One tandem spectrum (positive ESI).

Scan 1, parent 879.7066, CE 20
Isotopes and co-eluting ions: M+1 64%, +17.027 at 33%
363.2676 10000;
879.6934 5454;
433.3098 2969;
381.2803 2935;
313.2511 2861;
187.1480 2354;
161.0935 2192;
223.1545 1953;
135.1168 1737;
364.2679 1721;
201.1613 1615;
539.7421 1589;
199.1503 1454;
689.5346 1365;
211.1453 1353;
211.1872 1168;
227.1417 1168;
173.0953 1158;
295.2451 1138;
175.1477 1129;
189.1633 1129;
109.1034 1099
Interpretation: Small ions: 135.1168 C10H15+. tR 4.9 min.

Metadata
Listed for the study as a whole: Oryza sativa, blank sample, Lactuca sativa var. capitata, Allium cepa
Instrument: Waters Xevo G2 Q-Tof
Run details: tissue: pericarp; organism: Citrus sphaerocarpa; biomaterial provider: Hoshi University
Data set: Food lipidomics for 155 agricultural plant products
